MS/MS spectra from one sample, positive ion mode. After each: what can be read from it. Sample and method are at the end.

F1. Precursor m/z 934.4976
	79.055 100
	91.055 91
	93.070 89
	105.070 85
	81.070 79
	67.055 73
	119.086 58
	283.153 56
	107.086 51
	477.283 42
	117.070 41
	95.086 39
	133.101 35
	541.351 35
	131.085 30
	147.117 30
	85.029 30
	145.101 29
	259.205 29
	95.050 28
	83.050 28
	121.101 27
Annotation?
Best ion formula, uncertain: C45H76NO19+. Estimated probability 0.59. Collision energy 27.5.
Peaks: 67.055 C5H7+ | 79.055 C6H7+ | 81.070 C6H9+ | 83.050 C5H7O+ | 85.029 C4H5O2+ | 91.055 C7H7+ | 93.070 C7H9+ | 95.050 C6H7O+ | 95.086 C7H11+ | 105.070 C8H9+ | 107.086 C8H11+ | 117.070 C9H9+ | 119.086 C9H11+ | 121.101 C9H13+ | 131.085 C10H11+ | 133.101 C10H13+ | 145.101 C11H13+ | 147.117 C11H15+ | 259.205 C18H27O+ | 541.351 C33H49O6+

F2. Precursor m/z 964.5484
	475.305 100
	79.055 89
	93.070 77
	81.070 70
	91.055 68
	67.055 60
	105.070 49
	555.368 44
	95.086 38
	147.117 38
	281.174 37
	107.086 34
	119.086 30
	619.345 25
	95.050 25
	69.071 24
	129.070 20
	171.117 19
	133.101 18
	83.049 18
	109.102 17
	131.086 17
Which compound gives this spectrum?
Best ion formula, uncertain: C47H82NO19+. Estimated probability 0.52. Collision energy 27.5.
Peaks: 67.055 C5H7+ | 69.071 C5H9+ | 79.055 C6H7+ | 81.070 C6H9+ | 83.049 C5H7O+ | 91.055 C7H7+ | 93.070 C7H9+ | 95.050 C6H7O+ | 95.086 C7H11+ | 105.070 C8H9+ | 107.086 C8H11+ | 109.102 C8H13+ | 119.086 C9H11+ | 129.070 C10H9+ | 131.086 C10H11+ | 133.101 C10H13+ | 147.117 C11H15+ | 171.117 C13H15+ | 281.174 C16H25O4+ | 475.305 C28H43O6+

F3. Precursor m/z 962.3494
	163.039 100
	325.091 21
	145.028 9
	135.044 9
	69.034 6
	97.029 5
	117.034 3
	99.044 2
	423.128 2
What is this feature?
Best ion formula, uncertain: C42H60NO24+. Likely class: Organooxygen compounds. Estimated probability 0.79. Collision energy 27.5.
Peaks: 69.034 C4H5O+ | 97.029 C5H5O2+ | 135.044 C8H7O2+ | 145.028 C9H5O2+ | 163.039 C9H7O3+ | 325.091 C15H17O8+

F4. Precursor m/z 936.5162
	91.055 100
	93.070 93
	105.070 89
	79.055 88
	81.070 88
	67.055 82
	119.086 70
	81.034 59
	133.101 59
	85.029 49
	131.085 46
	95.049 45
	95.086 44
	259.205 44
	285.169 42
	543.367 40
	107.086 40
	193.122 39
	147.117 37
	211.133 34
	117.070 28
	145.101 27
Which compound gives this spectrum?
Best ion formula, uncertain: C45H78NO19+. Estimated probability 0.63. Collision energy 27.5.
Peaks: 67.055 C5H7+ | 79.055 C6H7+ | 81.034 C5H5O+ | 81.070 C6H9+ | 85.029 C4H5O2+ | 91.055 C7H7+ | 93.070 C7H9+ | 95.049 C6H7O+ | 95.086 C7H11+ | 105.070 C8H9+ | 107.086 C8H11+ | 117.070 C9H9+ | 119.086 C9H11+ | 131.085 C10H11+ | 133.101 C10H13+ | 145.101 C11H13+ | 147.117 C11H15+ | 193.122 C12H17O2+ | 211.133 C12H19O3+ | 259.205 C18H27O+ | 285.169 C15H25O5+ | 543.367 C33H51O6+

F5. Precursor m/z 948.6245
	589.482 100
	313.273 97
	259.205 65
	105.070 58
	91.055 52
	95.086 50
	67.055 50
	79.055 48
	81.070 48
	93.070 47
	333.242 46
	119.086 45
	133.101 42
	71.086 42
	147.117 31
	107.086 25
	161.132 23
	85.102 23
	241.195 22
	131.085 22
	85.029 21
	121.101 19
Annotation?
Low-mass fragments fit 161.132 C12H17+, 147.117 C11H15+, 133.101 C10H13+, 131.085 C10H11+, 121.101 C9H13+, 119.086 C9H11+, 107.086 C8H11+, 105.070 C8H9+, 95.086 C7H11+, 93.070 C7H9+, 91.055 C7H7+, 85.102 C6H13+, 85.029 C4H5O2+, 81.070 C6H9+, 79.055 C6H7+. Collision energy 27.5.

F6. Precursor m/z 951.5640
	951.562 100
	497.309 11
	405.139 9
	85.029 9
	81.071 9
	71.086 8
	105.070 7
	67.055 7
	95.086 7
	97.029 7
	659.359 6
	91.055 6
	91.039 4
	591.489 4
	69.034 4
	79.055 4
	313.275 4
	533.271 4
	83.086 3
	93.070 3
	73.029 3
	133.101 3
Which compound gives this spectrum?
Low-mass fragments fit 133.101 C10H13+, 105.070 C8H9+, 97.029 C5H5O2+, 95.086 C7H11+, 93.070 C7H9+, 91.055 C7H7+, 91.039 C3H7O3+, 85.029 C4H5O2+, 79.055 C6H7+. Collision energy 27.5.

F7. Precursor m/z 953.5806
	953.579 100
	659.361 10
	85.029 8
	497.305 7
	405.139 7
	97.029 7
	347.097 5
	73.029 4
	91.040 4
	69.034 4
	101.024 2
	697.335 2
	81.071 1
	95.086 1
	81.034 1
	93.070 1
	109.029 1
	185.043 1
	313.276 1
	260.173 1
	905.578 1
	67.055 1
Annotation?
Low-mass fragments fit 109.029 C6H5O2+, 97.029 C5H5O2+, 95.086 C7H11+, 93.070 C7H9+, 91.040 C3H7O3+, 85.029 C4H5O2+. Collision energy 27.5.

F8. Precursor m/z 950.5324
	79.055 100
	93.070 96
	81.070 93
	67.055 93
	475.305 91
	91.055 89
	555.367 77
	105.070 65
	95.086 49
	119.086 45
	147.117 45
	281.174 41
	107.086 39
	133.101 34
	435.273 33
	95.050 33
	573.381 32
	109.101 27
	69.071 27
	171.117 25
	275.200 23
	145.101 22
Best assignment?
C46H80NO19+; most likely C46H76O19 as [M+NH4]+. No structure assigned. Estimated probability 0.78. Collision energy 27.5.
Peaks: 67.055 C5H7+ | 69.071 C5H9+ | 79.055 C6H7+ | 81.070 C6H9+ | 91.055 C7H7+ | 93.070 C7H9+ | 95.050 C6H7O+ | 95.086 C7H11+ | 105.070 C8H9+ | 107.086 C8H11+ | 109.101 C8H13+ | 119.086 C9H11+ | 133.101 C10H13+ | 145.101 C11H13+ | 147.117 C11H15+ | 171.117 C13H15+ | 275.200 C18H27O2+ | 281.174 C16H25O4+ | 435.273 C25H39O6+ | 475.305 C28H43O6+ | 573.381 C34H53O7+

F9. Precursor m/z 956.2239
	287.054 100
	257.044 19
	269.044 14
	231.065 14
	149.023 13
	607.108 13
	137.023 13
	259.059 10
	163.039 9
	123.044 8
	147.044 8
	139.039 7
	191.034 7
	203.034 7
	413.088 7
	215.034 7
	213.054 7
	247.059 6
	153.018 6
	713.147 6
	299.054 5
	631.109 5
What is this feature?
Low-mass fragments fit 139.039 C7H7O3+, 123.044 C7H7O2+. Collision energy 27.5.

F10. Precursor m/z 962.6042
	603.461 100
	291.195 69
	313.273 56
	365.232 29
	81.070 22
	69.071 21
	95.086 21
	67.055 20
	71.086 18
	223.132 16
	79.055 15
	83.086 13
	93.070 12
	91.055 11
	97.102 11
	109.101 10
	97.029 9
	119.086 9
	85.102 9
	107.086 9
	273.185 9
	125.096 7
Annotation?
Best ion formula, uncertain: C49H88NO17+. Estimated probability 0.56. Collision energy 27.5.
Peaks: 67.055 C5H7+ | 69.071 C5H9+ | 71.086 C5H11+ | 79.055 C6H7+ | 81.070 C6H9+ | 83.086 C6H11+ | 85.102 C6H13+ | 91.055 C7H7+ | 93.070 C7H9+ | 95.086 C7H11+ | 97.029 C5H5O2+ | 97.102 C7H13+ | 107.086 C8H11+ | 109.101 C8H13+ | 119.086 C9H11+ | 125.096 C8H13O+ | 223.132 C13H19O3+ | 273.185 C18H25O2+ | 291.195 C18H27O3+ | 313.273 C19H37O3+ | 365.232 C21H33O5+ | 603.461 C37H63O6+

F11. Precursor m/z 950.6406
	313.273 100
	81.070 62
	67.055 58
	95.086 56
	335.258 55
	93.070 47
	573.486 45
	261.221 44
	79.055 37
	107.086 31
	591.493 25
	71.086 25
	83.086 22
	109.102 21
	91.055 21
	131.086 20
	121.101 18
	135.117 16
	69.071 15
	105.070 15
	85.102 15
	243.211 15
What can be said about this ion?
Low-mass fragments fit 135.117 C10H15+, 131.086 C10H11+, 121.101 C9H13+, 109.102 C8H13+, 107.086 C8H11+, 105.070 C8H9+, 95.086 C7H11+, 93.070 C7H9+, 91.055 C7H7+, 85.102 C6H13+, 81.070 C6H9+, 79.055 C6H7+. Collision energy 27.5.

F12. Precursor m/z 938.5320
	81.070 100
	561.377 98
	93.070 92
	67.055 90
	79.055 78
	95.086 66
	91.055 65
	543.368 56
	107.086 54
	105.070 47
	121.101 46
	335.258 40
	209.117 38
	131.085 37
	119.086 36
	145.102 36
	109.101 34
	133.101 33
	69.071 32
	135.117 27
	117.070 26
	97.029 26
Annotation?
Low-mass fragments fit 145.102 C11H13+, 135.117 C10H15+, 133.101 C10H13+, 131.085 C10H11+, 121.101 C9H13+, 119.086 C9H11+, 117.070 C9H9+, 109.101 C8H13+, 107.086 C8H11+, 105.070 C8H9+, 97.029 C5H5O2+, 95.086 C7H11+, 93.070 C7H9+, 91.055 C7H7+, 81.070 C6H9+, 79.055 C6H7+. Collision energy 27.5.

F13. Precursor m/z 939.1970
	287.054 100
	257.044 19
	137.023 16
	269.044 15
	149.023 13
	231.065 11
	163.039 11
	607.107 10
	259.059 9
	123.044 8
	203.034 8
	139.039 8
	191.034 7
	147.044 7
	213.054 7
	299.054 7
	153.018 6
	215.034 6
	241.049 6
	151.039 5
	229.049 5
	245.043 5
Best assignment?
Low-mass fragments fit 139.039 C7H7O3+, 123.044 C7H7O2+. Collision energy 27.5.

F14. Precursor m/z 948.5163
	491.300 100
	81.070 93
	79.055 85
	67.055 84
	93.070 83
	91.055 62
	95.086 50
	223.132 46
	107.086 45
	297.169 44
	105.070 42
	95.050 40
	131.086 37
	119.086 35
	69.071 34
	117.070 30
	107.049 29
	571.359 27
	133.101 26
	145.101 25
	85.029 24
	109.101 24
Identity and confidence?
Low-mass fragments fit 145.101 C11H13+, 133.101 C10H13+, 131.086 C10H11+, 119.086 C9H11+, 117.070 C9H9+, 109.101 C8H13+, 107.086 C8H11+, 107.049 C7H7O+, 105.070 C8H9+, 95.086 C7H11+, 95.050 C6H7O+, 93.070 C7H9+, 91.055 C7H7+, 85.029 C4H5O2+, 81.070 C6H9+, 79.055 C6H7+. Collision energy 27.5.

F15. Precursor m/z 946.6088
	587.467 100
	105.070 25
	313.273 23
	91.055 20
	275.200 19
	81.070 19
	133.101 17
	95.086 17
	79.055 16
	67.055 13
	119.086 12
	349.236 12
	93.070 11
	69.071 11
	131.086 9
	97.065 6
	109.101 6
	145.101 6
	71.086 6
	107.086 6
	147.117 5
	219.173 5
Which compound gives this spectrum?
Low-mass fragments fit 147.117 C11H15+, 133.101 C10H13+, 131.086 C10H11+, 119.086 C9H11+, 109.101 C8H13+, 107.086 C8H11+, 105.070 C8H9+, 97.065 C6H9O+, 95.086 C7H11+, 93.070 C7H9+, 91.055 C7H7+, 81.070 C6H9+, 79.055 C6H7+, 71.086 C5H11+. Collision energy 27.5.

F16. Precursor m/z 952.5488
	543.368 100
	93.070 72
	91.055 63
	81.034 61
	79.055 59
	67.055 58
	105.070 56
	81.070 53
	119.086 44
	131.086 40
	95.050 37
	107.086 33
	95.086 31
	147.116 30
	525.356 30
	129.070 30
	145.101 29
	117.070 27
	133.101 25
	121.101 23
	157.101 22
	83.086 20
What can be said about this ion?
Low-mass fragments fit 157.101 C12H13+, 145.101 C11H13+, 133.101 C10H13+, 131.086 C10H11+, 129.070 C10H9+, 121.101 C9H13+, 119.086 C9H11+, 117.070 C9H9+, 107.086 C8H11+, 105.070 C8H9+, 95.086 C7H11+, 95.050 C6H7O+, 93.070 C7H9+, 91.055 C7H7+, 83.086 C6H11+, 81.070 C6H9+, 81.034 C5H5O+, 79.055 C6H7+. Collision energy 27.5.

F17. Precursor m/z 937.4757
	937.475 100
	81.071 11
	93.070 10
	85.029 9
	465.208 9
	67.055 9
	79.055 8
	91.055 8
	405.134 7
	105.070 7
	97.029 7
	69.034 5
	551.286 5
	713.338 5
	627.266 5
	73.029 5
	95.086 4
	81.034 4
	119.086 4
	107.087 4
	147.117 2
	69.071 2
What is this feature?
Best ion formula, uncertain: C46H74NaO18+. Estimated probability 0.63. Collision energy 27.5.
Peaks: 67.055 C5H7+ | 69.034 C4H5O+ | 69.071 C5H9+ | 73.029 C3H5O2+ | 79.055 C6H7+ | 81.034 C5H5O+ | 81.071 C6H9+ | 85.029 C4H5O2+ | 91.055 C7H7+ | 93.070 C7H9+ | 95.086 C7H11+ | 97.029 C5H5O2+ | 105.070 C8H9+ | 119.086 C9H11+ | 147.117 C11H15+ | 405.134 C24H21O6+ | 465.208 C22H34NaO9+ | 551.286 C29H43O10+ | 627.266 C30H43O14+ | 937.475 C46H74NaO18+ (precursor)

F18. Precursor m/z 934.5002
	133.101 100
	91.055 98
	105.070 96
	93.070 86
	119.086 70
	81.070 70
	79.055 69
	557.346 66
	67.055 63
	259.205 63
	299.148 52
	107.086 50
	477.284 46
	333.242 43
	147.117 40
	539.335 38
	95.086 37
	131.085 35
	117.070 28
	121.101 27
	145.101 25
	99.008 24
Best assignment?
Best ion formula, uncertain: C45H76NO19+. Estimated probability 0.59. Collision energy 27.5.
Peaks: 67.055 C5H7+ | 79.055 C6H7+ | 81.070 C6H9+ | 91.055 C7H7+ | 93.070 C7H9+ | 95.086 C7H11+ | 99.008 C4H3O3+ | 105.070 C8H9+ | 107.086 C8H11+ | 117.070 C9H9+ | 119.086 C9H11+ | 121.101 C9H13+ | 131.085 C10H11+ | 133.101 C10H13+ | 145.101 C11H13+ | 147.117 C11H15+ | 259.205 C18H27O+ | 299.148 C15H23O6+ | 333.242 C21H33O3+ | 477.284 C27H41O7+ | 557.346 C33H49O7+

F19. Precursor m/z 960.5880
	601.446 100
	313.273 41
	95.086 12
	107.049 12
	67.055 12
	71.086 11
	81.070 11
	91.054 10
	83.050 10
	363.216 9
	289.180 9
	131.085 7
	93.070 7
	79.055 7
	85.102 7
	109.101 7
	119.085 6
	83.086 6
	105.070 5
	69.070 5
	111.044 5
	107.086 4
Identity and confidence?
Low-mass fragments fit 131.085 C10H11+, 119.085 C9H11+, 111.044 C6H7O2+, 109.101 C8H13+, 107.049 C7H7O+, 105.070 C8H9+, 95.086 C7H11+, 93.070 C7H9+, 91.054 C7H7+, 85.102 C6H13+, 83.086 C6H11+, 83.050 C5H7O+, 81.070 C6H9+, 79.055 C6H7+, 69.070 C5H9+. Collision energy 27.5.

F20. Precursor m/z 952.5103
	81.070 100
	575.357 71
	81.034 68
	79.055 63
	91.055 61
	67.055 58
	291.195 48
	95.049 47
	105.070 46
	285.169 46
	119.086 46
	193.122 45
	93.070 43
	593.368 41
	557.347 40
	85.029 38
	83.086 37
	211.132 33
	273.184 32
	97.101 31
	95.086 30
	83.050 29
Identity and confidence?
C45H78NO20+; most likely C45H74O20 as [M+NH4]+. No structure assigned. Estimated probability 0.80. Collision energy 27.5.
Peaks: 67.055 C5H7+ | 79.055 C6H7+ | 81.034 C5H5O+ | 81.070 C6H9+ | 83.050 C5H7O+ | 83.086 C6H11+ | 85.029 C4H5O2+ | 91.055 C7H7+ | 93.070 C7H9+ | 95.049 C6H7O+ | 95.086 C7H11+ | 97.101 C7H13+ | 105.070 C8H9+ | 119.086 C9H11+ | 193.122 C12H17O2+ | 211.132 C12H19O3+ | 291.195 C18H27O3+ | 575.357 C33H51O8+ | 593.368 C33H53O9+

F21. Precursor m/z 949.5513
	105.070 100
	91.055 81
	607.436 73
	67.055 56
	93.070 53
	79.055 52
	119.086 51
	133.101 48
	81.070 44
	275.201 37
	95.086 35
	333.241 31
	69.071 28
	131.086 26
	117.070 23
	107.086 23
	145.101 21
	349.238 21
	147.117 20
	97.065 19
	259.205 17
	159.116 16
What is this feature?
Low-mass fragments fit 147.117 C11H15+, 145.101 C11H13+, 133.101 C10H13+, 131.086 C10H11+, 119.086 C9H11+, 117.070 C9H9+, 107.086 C8H11+, 105.070 C8H9+, 97.065 C6H9O+, 95.086 C7H11+, 93.070 C7H9+, 91.055 C7H7+, 81.070 C6H9+, 79.055 C6H7+. Collision energy 27.5.

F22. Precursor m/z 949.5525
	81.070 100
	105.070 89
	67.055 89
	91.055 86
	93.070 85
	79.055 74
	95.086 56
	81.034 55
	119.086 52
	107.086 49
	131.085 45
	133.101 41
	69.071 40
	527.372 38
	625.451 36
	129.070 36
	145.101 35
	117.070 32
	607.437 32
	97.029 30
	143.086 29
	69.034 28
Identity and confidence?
Low-mass fragments fit 145.101 C11H13+, 143.086 C11H11+, 133.101 C10H13+, 131.085 C10H11+, 129.070 C10H9+, 119.086 C9H11+, 117.070 C9H9+, 107.086 C8H11+, 105.070 C8H9+, 97.029 C5H5O2+, 95.086 C7H11+, 93.070 C7H9+, 91.055 C7H7+, 81.070 C6H9+. Collision energy 27.5.

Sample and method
Study organism: Alsophila spinulosa
Mass spectrometer: Q Exactive
Title: Reference metabolome of Alsophila spinulosa, several tissues, redundant spectra removed
